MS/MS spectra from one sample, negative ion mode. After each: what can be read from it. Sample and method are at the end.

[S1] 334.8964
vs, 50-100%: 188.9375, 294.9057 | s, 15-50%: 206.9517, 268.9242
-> Reads as inorganic or metal-containing ion. RT 0.5 min.

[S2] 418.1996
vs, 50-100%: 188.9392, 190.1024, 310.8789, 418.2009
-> Ion formula probably C22H24N7O2-. A better scan would help confirm this. Some main peaks are unassigned, so the spectrum may be mixed. RT 5.1 min.

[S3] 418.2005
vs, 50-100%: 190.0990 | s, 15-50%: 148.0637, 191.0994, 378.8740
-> Fragment formulas: 190.0990 C10H12N3O-, 148.0637 C6H6N5-. Ion formula probably C22H24N7O2-. RT 5.1 min.
Ranked candidates for C22H25N7O2 [M-H]-: Cn1cc(-c2[nH]c3cc(NC(=O)C(N)C4CCCCC4)cc4c3c2C=NNC4=O)cn1 (27%); none of these (73%)

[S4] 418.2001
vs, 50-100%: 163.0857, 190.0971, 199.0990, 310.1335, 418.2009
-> Likely formula C22H25N7O2 ([M-H]-, ion C22H24N7O2-). A better scan would help confirm this. RT 5.2 min.
Ranked candidates for C22H25N7O2 [M-H]-: Cn1cc(-c2[nH]c3cc(NC(=O)C(N)C4CCCCC4)cc4c3c2C=NNC4=O)cn1 (28%); none of these (72%)

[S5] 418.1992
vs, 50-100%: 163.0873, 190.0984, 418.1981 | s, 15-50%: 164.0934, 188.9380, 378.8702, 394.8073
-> Ion formula probably C22H24N7O2-. A better scan would help confirm this. RT 5.2 min.
Ranked candidates for C22H25N7O2 [M-H]-: Cc1n[nH]c(C)c1Cc1c(C(=O)N2CCC(c3ccnc4ccnn34)CC2)noc1C (10%); none of these (90%)

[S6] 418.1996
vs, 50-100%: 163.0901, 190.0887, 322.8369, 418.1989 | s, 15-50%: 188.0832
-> Ion formula probably C22H24N7O2-. A better scan would help confirm this. RT 5.2 min.

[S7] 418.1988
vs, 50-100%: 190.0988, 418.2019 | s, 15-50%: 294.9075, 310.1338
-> Ion formula probably C22H24N7O2-. A better scan would help confirm this. RT 5.2 min.

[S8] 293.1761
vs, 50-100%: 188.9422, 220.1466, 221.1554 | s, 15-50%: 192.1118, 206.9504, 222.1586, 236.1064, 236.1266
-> Likely formula C17H26O4 ([M-H]-, ion C17H25O4-). A better scan would help confirm this. RT 5.2 min.
Ranked candidates for C17H26O4 [M-H]-: 6-Gingerol, CCCCCC(O)CC(=O)CCc1ccc(O)c(OC)c1 (27%); Embelin, CCCCCCCC=CCCc1c(O)c(O)cc(O)c1O (5%); none of these (68%)

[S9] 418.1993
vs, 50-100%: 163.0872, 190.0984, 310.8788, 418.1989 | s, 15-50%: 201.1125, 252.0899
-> Ion formula probably C22H24N7O2-. A better scan would help confirm this. RT 5.2 min.

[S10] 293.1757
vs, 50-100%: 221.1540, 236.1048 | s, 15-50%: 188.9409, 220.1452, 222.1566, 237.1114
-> Likely formula C17H26O4 ([M-H]-, ion C17H25O4-). A better scan would help confirm this. RT 5.3 min.
Ranked candidates for C17H26O4 [M-H]-: 6-Gingerol, CCCCCC(O)CC(=O)CCc1ccc(O)c(OC)c1 (27%); Embelin, CCCCCCCC=CCCc1c(O)c(O)cc(O)c1O (5%); none of these (68%)

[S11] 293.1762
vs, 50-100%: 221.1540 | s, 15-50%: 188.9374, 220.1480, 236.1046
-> [M-H]- of C17H26O4; a weak lead is CC(C)(C)C1=CC(O)(CCC(=O)O)C=C(C(C)(C)C)C1=O or something close to it. RT 5.3 min.
Ranked candidates for C17H26O4 [M-H]-: CC(C)(C)C1=CC(O)(CCC(=O)O)C=C(C(C)(C)C)C1=O (44%); 2-(3,5-ditert-butyl-4-hydroxyphenoxy)propanoic acid, CC(Oc1cc(C(C)(C)C)c(O)c(C(C)(C)C)c1)C(=O)O (10%); none of these (46%)

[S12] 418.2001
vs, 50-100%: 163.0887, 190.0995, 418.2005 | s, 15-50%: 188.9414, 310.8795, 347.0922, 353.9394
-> Ion formula probably C22H24N7O2-. A better scan would help confirm this. RT 5.3 min.

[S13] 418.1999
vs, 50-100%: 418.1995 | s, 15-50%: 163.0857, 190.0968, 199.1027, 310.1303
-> Likely formula C22H25N7O2 ([M-H]-, ion C22H24N7O2-). A better scan would help confirm this. RT 5.3 min.
Ranked candidates for C22H25N7O2 [M-H]-: Cn1cc(-c2[nH]c3cc(NC(=O)C(N)C4CCCCC4)cc4c3c2C=NNC4=O)cn1 (28%); none of these (72%)

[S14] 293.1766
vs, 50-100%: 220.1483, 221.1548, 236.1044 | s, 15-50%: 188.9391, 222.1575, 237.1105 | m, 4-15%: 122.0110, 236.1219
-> Ion formula C17H25O4-; adduct and structure open. A better scan would help confirm this. RT 5.3 min.

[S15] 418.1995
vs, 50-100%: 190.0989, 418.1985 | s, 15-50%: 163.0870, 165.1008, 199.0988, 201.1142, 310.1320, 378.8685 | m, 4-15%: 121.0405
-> Fragments: 190.0989 C10H12N3O-, 163.0870 C9H11N2O-. Likely formula C22H25N7O2 ([M-H]-, ion C22H24N7O2-). RT 5.3 min.

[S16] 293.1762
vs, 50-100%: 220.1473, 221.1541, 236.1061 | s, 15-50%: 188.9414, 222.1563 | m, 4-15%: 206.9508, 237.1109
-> [M-H]- of C17H26O4; a weak lead is CC(C)(C)C1=CC(O)(CCC(=O)O)C=C(C(C)(C)C)C1=O or something close to it. RT 5.3 min.
Ranked candidates for C17H26O4 [M-H]-: CC(C)(C)C1=CC(O)(CCC(=O)O)C=C(C(C)(C)C)C1=O (43%); 2-(3,5-ditert-butyl-4-hydroxyphenoxy)propanoic acid, CC(Oc1cc(C(C)(C)C)c(O)c(C(C)(C)C)c1)C(=O)O (10%); none of these (47%)

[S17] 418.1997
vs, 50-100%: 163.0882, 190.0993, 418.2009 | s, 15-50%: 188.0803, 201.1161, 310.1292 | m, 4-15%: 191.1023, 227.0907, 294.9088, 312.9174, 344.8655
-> Likely formula C22H25N7O2 ([M-H]-, ion C22H24N7O2-). A better scan would help confirm this. RT 5.3 min.
Ranked candidates for C22H25N7O2 [M-H]-: Cn1cc(-c2[nH]c3cc(NC(=O)C(N)C4CCCCC4)cc4c3c2C=NNC4=O)cn1 (28%); none of these (72%)

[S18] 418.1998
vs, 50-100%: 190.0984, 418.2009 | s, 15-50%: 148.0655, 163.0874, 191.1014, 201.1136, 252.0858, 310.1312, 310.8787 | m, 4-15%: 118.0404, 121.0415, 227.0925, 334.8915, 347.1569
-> Main product ions: 310.1312 C16H16N5O2-, 190.0984 C10H12N3O-, 163.0874 C9H11N2O-, 121.0415 C6H5N2O-, 118.0404 C6H4N3-. Likely formula C22H25N7O2 ([M-H]-, ion C22H24N7O2-). RT 5.4 min.

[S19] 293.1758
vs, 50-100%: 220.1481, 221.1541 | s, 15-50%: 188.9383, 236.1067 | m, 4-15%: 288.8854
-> [M-H]- of C17H26O4; a weak lead is CC(C)(C)C1=CC(O)(CCC(=O)O)C=C(C(C)(C)C)C1=O or something close to it. RT 5.4 min.

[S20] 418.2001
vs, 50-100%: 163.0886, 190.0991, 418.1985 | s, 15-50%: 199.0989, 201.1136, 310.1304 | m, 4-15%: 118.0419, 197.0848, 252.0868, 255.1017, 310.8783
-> Peaks explained: 190.0991 C10H12N3O-, 163.0886 C9H11N2O-. Likely formula C22H25N7O2 ([M-H]-, ion C22H24N7O2-). RT 5.4 min.

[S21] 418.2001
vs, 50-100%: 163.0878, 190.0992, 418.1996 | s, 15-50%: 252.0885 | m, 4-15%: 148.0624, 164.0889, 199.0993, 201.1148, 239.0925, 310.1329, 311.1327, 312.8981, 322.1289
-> Fragments: 190.0992 C10H12N3O-, 163.0878 C9H11N2O-. Likely formula C22H25N7O2 ([M-H]-, ion C22H24N7O2-). RT 5.4 min.

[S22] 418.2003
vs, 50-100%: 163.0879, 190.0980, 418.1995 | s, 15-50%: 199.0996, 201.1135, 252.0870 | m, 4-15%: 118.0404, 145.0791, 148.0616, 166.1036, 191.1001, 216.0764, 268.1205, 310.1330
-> Assigned ions: 190.0980 C10H12N3O-, 163.0879 C9H11N2O-. Likely formula C22H25N7O2 ([M-H]-, ion C22H24N7O2-). RT 5.4 min.

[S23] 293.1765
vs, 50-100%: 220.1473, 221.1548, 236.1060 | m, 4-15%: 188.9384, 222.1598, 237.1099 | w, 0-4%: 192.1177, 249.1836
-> [M-H]- of C17H26O4; a weak lead is CC(C)(C)C1=CC(O)(CCC(=O)O)C=C(C(C)(C)C)C1=O or something close to it. RT 5.5 min.
Ranked candidates for C17H26O4 [M-H]-: CC(C)(C)C1=CC(O)(CCC(=O)O)C=C(C(C)(C)C)C1=O (44%); 2-(3,5-ditert-butyl-4-hydroxyphenoxy)propanoic acid, CC(Oc1cc(C(C)(C)C)c(O)c(C(C)(C)C)c1)C(=O)O (10%); none of these (46%)

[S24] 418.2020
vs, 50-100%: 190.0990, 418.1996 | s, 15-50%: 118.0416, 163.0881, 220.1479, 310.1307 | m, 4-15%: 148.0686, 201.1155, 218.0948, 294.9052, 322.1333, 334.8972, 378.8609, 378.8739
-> Fragment formulas: 190.0990 C10H12N3O-, 163.0881 C9H11N2O-. Likely formula C22H25N7O2 ([M-H]-, ion C22H24N7O2-). RT 5.5 min.

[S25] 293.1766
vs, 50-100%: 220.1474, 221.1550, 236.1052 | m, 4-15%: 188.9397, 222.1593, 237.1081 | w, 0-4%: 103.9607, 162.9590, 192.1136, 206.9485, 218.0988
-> [M-H]- of C17H26O4; a weak lead is CC(C)(C)C1=CC(O)(CCC(=O)O)C=C(C(C)(C)C)C1=O or something close to it. RT 5.5 min.
Ranked candidates for C17H26O4 [M-H]-: CC(C)(C)C1=CC(O)(CCC(=O)O)C=C(C(C)(C)C)C1=O (44%); 2-(3,5-ditert-butyl-4-hydroxyphenoxy)propanoic acid, CC(Oc1cc(C(C)(C)C)c(O)c(C(C)(C)C)c1)C(=O)O (10%); none of these (46%)

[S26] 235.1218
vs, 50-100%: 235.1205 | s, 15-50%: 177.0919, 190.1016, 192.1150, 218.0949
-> Neutral losses: NH3 to 218.0949, HNCO to 192.1150. Likely formula C11H16N4O2 ([M-H]-, ion C11H15N4O2-). RT 6.3 min.

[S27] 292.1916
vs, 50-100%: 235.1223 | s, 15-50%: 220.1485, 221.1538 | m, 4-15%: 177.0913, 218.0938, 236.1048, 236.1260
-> Candidate ion formulas, none certain: C17H26NO3- (32% of fragment height). Top candidate: [M-H]- of C17H27NO3. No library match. RT 6.3 min.

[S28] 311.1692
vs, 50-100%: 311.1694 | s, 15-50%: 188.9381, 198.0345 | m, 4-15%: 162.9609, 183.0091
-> Ion formula probably C17H27O3S-. RT 6.9 min.

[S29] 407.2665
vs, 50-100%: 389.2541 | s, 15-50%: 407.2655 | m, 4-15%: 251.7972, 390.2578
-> Ion formula probably C20H39O8-. A better scan would help confirm this. RT 8.5 min.

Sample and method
Acquired on: Bruker timsTOF
Run details: run type: blank
Study: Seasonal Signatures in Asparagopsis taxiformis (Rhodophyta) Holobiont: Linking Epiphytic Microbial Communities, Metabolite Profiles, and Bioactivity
